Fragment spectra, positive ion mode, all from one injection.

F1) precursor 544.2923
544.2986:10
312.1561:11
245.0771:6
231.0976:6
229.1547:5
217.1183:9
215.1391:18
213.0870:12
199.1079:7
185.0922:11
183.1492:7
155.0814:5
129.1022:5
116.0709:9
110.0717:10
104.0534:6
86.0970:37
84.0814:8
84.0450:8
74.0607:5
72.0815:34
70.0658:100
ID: Best ion formula, uncertain: C27H46NO8S+. The call may need more than this one scan. RT = 472 s

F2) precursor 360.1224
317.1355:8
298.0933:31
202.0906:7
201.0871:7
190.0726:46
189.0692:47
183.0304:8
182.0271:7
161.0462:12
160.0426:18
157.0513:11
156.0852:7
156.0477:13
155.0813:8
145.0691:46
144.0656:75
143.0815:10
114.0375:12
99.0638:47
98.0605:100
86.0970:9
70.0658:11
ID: Fragments: 189.0692 C7H13N2O2S+, 145.0691 C7H13OS+, 144.0656 C6H10NO3+, 98.0605 C5H8NO+. [M+H]+ of C14H21N3O6S; a weak lead is Isopenicillin N, CC1(C)SC2C(NC(=O)CCCC(N)C(=O)O)C(=O)N2C1C(=O)O or something close to it. RT = 465 s.
Structure candidates for C14H21N3O6S [M+H]+, most likely first: Isopenicillin N, CC1(C)SC2C(NC(=O)CCCC(N)C(=O)O)C(=O)N2C1C(=O)O: 53%; CC1(C(=O)O)CSC2C(NC(=O)CCCC(N)C(=O)O)C(=O)N2C1: 3%; something else: 44%

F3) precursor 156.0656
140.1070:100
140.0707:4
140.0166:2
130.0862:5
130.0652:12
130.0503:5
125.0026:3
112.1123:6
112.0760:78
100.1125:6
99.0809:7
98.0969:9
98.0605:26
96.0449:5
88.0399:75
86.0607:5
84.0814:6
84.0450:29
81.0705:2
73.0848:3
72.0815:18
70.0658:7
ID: Fragment formulas: 112.0760 C6H10NO+, 98.0605 C5H8NO+, 88.0399 C3H6NO2+, 84.0450 C4H6NO+. The ion is C7H10NO3+. RT = 468 s

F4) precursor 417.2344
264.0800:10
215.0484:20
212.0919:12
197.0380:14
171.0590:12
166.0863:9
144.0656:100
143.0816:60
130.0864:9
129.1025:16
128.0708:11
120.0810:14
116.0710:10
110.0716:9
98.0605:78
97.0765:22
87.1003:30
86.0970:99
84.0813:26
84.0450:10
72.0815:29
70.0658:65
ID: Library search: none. Ranked ion formulas (unconfirmed): C18H33N4O7+ (score 0.20, explains 85%). Small ions: 144.0656 C6H10NO3+, 143.0816 C6H11N2O2+, 98.0605 C5H8NO+, 97.0765 C5H9N2+, 86.0970 C5H12N+, 84.0813 C5H10N+, 72.0815 C4H10N+, 70.0658 C4H8N+. RT = 473 s

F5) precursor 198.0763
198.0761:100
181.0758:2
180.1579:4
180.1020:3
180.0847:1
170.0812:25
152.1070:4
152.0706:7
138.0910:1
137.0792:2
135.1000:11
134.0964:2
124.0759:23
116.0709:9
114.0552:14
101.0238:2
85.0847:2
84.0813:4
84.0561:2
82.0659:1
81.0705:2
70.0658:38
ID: [M+H-H2O]+ of C9H13NO5, probably Succinyl-L-proline, O=C(O)CCC(=O)N1CCCC1C(=O)O. Likely class: Carboxylic acids and derivatives. RT = 472 s.
Structure candidates for C9H13NO5 [M+H-H2O]+, most likely first: Succinyl-L-proline, O=C(O)CCC(=O)N1CCCC1C(=O)O: 84%; something else: 16%

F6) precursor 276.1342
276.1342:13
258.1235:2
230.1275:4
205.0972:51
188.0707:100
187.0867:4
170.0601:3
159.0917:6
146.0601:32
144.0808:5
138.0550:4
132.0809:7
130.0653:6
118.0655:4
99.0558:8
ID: Peaks explained: 205.0972 C11H13N2O2+, 188.0707 C11H10NO2+, 146.0601 C9H8NO+. Likely Alanyl-tryptophan, CC(N)C(=O)NC(Cc1c[nH]c2ccccc12)C(=O)O or a close isomer (C14H17N3O3, [M+H]+). Likely class: Carboxylic acids and derivatives. RT = 464 s.
Structure candidates for C14H17N3O3 [M+H]+, most likely first: Alanyl-tryptophan, CC(N)C(=O)NC(Cc1c[nH]c2ccccc12)C(=O)O: 73%; something else: 27%

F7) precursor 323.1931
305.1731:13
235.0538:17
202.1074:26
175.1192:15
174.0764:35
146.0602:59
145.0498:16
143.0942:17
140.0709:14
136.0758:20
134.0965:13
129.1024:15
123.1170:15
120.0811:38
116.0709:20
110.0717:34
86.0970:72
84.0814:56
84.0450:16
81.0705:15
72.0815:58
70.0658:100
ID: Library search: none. No formula scored well. Small ions: 174.0764 C7H12NO4+, 120.0811 C8H10N+, 116.0709 C5H10NO2+, 110.0717 C5H8N3+, 86.0970 C5H12N+, 84.0814 C5H10N+, 72.0815 C4H10N+, 70.0658 C4H8N+. RT = 464 s

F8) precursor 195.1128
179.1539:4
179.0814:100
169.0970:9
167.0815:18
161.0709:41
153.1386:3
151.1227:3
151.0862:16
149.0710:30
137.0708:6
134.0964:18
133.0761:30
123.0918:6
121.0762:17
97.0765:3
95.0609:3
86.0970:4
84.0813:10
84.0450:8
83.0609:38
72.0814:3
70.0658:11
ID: Main product ions: 179.0814 C9H11N2O2+, 167.0815 C8H11N2O2+, 161.0709 C9H9N2O+, 149.0710 C8H9N2O+, 133.0761 C8H9N2+, 83.0609 C4H7N2+. Best ion formula, uncertain: C10H15N2O2+. RT = 464 s

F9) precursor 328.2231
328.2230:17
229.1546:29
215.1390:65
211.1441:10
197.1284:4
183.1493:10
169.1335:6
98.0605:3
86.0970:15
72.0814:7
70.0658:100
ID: Assigned ions: 229.1546 C11H21N2O3+, 215.1390 C10H19N2O3+, 211.1441 C11H19N2O2+, 183.1493 C10H19N2O+, 86.0970 C5H12N+, 70.0658 C4H8N+. [M+H]+ of C16H29N3O4; a weak lead is CCC(C)C(NC(=O)C1CCCN1C(=O)C(N)C(C)C)C(=O)O or something close to it. Likely class: Carboxylic acids and derivatives. RT = 467 s.
Structure candidates for C16H29N3O4 [M+H]+, most likely first: Ile-Pro-Val, CCC(C)C(N)C(=O)N1CCCC1C(=O)NC(C(=O)O)C(C)C: 28%; Leu-Pro-Val, CC(C)CC(N)C(=O)N1CCCC1C(=O)NC(C(=O)O)C(C)C: 10%; CCC(C)C(NC(=O)C1CCCN1C(=O)C(N)C(C)C)C(=O)O: 3%; something else: 59%

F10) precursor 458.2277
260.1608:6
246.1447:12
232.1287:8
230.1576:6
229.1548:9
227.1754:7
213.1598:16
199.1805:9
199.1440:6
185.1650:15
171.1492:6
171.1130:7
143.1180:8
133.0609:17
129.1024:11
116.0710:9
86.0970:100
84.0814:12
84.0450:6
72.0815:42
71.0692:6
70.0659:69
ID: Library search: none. Ranked ion formulas (unconfirmed): C24H32N3O6+ (score 0.45, explains 97%). Small ions: 171.1130 C8H15N2O2+, 143.1180 C7H15N2O+, 129.1024 C6H13N2O+, 116.0710 C5H10NO2+, 86.0970 C5H12N+, 84.0814 C5H10N+, 72.0815 C4H10N+, 70.0659 C4H8N+. RT = 467 s

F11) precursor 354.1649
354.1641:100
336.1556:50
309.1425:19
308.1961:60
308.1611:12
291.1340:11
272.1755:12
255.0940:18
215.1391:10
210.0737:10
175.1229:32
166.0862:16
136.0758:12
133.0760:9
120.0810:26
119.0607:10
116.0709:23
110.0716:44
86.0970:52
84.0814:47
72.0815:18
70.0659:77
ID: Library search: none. No formula scored well. Neutral losses: H2O to 336.1556, CH2O2 to 308.1611. Small ions: 136.0758 C8H10NO+, 120.0810 C8H10N+, 116.0709 C5H10NO2+, 110.0716 C5H8N3+, 86.0970 C5H12N+, 84.0814 C5H10N+, 72.0815 C4H10N+, 70.0659 C4H8N+. RT = 465 s

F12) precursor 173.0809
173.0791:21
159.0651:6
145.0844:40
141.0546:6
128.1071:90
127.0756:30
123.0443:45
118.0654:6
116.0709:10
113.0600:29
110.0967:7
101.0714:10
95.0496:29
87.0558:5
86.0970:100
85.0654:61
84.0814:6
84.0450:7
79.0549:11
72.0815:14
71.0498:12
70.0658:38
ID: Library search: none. No formula scored well. Neutral losses: CH2O2 to 127.0756, C2H4O2 to 113.0600. Small ions: 127.0756 C7H11O2+, 116.0709 C5H10NO2+, 113.0600 C6H9O2+, 95.0496 C6H7O+, 85.0654 C5H9O+, 79.0549 C6H7+, 71.0498 C4H7O+, 70.0658 C4H8N+. RT = 475 s

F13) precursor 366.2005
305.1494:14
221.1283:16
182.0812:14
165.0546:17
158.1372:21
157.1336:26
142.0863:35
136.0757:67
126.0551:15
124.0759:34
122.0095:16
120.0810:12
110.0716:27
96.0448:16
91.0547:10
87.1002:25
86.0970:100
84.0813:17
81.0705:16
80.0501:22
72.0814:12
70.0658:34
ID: Likely formula C18H27N3O5 ([M+H]+, ion C18H28N3O5+). RT = 463 s.
Structure candidates for C18H27N3O5 [M+H]+, most likely first: Ala-Leu-Tyr, CC(C)CC(NC(=O)C(C)N)C(=O)NC(Cc1ccc(O)cc1)C(=O)O: 8%; Leu-Ala-Tyr, CC(C)CC(N)C(=O)NC(C)C(=O)NC(Cc1ccc(O)cc1)C(=O)O: 5%; Ile-Ala-Tyr, CCC(C)C(N)C(=O)NC(C)C(=O)NC(Cc1ccc(O)cc1)C(=O)O: 5%; something else: 82%

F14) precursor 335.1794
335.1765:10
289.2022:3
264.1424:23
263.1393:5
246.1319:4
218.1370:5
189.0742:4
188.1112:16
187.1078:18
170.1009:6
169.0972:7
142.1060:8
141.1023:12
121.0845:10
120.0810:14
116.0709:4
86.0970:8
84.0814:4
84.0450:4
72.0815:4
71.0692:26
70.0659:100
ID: Best ion formula, uncertain: C17H24N3O4+. What was isolated is the M+1 isotope of that ion. RT = 469 s

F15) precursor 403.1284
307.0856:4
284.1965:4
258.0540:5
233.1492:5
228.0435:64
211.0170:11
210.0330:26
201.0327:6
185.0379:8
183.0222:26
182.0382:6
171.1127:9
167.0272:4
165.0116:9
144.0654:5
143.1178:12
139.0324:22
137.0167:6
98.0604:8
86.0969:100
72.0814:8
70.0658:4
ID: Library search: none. Ranked ion formulas (unconfirmed): C15H23N4O7S+ (score 0.17, explains 97%). Small ions: 143.1178 C7H15N2O+, 98.0604 C5H8NO+, 86.0969 C5H12N+, 72.0814 C4H10N+. RT = 466 s

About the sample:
Sample origin: Streptomyces clavuligerus
Instrument: Q Exactive
Extract: methanol
Genotype: nocE overexpression
Study: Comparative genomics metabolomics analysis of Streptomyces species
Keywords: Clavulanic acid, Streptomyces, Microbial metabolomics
